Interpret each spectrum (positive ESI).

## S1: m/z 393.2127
(70.0656, 67) C4H8N+
(86.0967, 999) C5H12N+
(120.0810, 146) C8H10N+
(177.1027, 134) C10H13N2O+
(183.1130, 85) C9H15N2O2+
(189.1237, 95) C8H17N2O3+
(228.1348, 201) C10H18N3O3+
(246.0767, 78) C13H12NO4+
(263.1028, 76) C13H15N2O4+
(280.1298, 104) C13H18N3O4+
Interpretation: Tentatively Leu-Asn-Phe, CC(C)CC(N)C(=O)NC(CC(N)=O)C(=O)NC(Cc1ccccc1)C(=O)O or a related isomer (C19H28N4O5, [M+H]+). Class: Polypeptides. RT 4.2 min.
Chance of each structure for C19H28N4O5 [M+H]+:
  30% Leu-Asn-Phe, CC(C)CC(N)C(=O)NC(CC(N)=O)C(=O)NC(Cc1ccccc1)C(=O)O
  10% Ile-Asn-Phe, CCC(C)C(N)C(=O)NC(CC(N)=O)C(=O)NC(Cc1ccccc1)C(=O)O
  60% none of these

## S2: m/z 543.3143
(70.0656, 347) C4H8N+
(72.0812, 482) C4H10N+
(86.0603, 555) C4H8NO+
(86.0967, 188) C5H12N+
(129.1024, 128) C6H13N2O+
(143.0816, 215) C6H11N2O2+
(171.0766, 454) C7H11N2O3+
(216.0984, 294) C8H14N3O4+
(288.1561, 999) C12H22N3O5+
(315.1672, 222) C13H23N4O5+
Interpretation: Ion formula probably C24H43N6O8+. The call may need more than this one scan. RT 4.0 min.

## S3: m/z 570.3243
(70.0656, 999) C4H8N+
(72.0812, 155) C4H10N+
(86.0967, 374) C5H12N+
(127.0868, 300) C6H11N2O+
(155.0820, 556) C7H11N2O2+
(171.1129, 154) C8H15N2O2+
(212.1033, 199) C9H14N3O3+
(297.1923, 303) C14H25N4O3+
(343.1985, 240) C15H27N4O5+
(400.2220, 160) C19H32N2O7+•
Interpretation: Ion formula probably C25H44N7O8+. RT 4.2 min.

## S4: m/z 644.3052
(70.0656, 999) C4H8N+
(72.0813, 119) C4H10N+
(86.0602, 79) C4H8NO+
(86.0966, 214) C5H12N+
(125.0713, 367) C6H9N2O+
(159.0920, 177) C10H11N2+
(229.1190, 74) C10H17N2O4+
(256.1447, 264) C15H18N3O+
(284.1400, 216) C16H18N3O2+
(399.1671, 79) C20H23N4O5+
Interpretation: Likely formula C30H41N7O9 ([M+H]+, ion C30H42N7O9+). RT 4.5 min.
Chance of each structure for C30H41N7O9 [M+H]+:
  19% CC(C)C(NC(=O)C(CCC(N)=O)NC(=O)C(CC(=O)O)NC(=O)C(Cc1c[nH]c2ccccc12)NC(=O)C1CCCN1)C(=O)O (in silico)
  81% none of these

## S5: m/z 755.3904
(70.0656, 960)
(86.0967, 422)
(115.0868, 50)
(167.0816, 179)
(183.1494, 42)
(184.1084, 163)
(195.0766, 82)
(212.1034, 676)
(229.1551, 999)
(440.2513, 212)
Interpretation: Fragments with one fitting formula: 167.0816 C8H11N2O2+, 86.0967 C5H12N+, 70.0656 C4H8N+. Often a marker: 86.0967 (leucine or isoleucine immonium), 70.0656 (proline immonium); isomers are possible. No formula scored well. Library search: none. RT 0.8 min.

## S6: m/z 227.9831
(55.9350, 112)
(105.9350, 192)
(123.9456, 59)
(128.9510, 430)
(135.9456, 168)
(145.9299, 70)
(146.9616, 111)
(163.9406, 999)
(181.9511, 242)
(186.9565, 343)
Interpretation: Likely inorganic or metal-containing ion. RT 0.6 min.

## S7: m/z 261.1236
(70.0656, 659) C4H8N+
(84.0447, 159) C4H6NO+
(86.0965, 140) C5H12N+
(107.0494, 230) C7H7O+
(120.0808, 144) C8H10N+
(136.0759, 673) C8H10NO+
(155.0815, 159) C7H11N2O2+
(194.9408, 253)
(197.1287, 500)
(261.1239, 999) precursor
Interpretation: Likely cyclo(tyrosyl-prolyl), O=C1NC(Cc2ccc(O)cc2)C(=O)N2CCCC12 or a close isomer (C14H16N2O3, [M+H]+). Class: Carboxylic acids and derivatives. RT 1.8 min.
Chance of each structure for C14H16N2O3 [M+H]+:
  90% cyclo(tyrosyl-prolyl), O=C1NC(Cc2ccc(O)cc2)C(=O)N2CCCC12
  10% none of these

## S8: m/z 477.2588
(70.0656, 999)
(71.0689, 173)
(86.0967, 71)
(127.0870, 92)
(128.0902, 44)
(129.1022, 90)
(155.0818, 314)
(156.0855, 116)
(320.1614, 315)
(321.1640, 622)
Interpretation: Fragments with one fitting formula: 155.0818 C7H11N2O2+, 129.1022 C6H13N2O+, 127.0870 C6H11N2O+, 86.0967 C5H12N+, 70.0656 C4H8N+. Often a marker: 70.0656 (proline immonium); isomers are possible. No formula scored well. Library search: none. RT 4.6 min.

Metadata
Organism or sample type: Clostridium coccoides
Acquired on: Q Exactive
Preparation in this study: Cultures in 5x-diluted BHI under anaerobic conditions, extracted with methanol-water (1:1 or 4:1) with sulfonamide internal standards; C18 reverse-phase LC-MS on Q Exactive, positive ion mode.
Setting: anaerobic culture
Method: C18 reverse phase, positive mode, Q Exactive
Time: 48 h
Extract: methanol-water (1:1)
Medium: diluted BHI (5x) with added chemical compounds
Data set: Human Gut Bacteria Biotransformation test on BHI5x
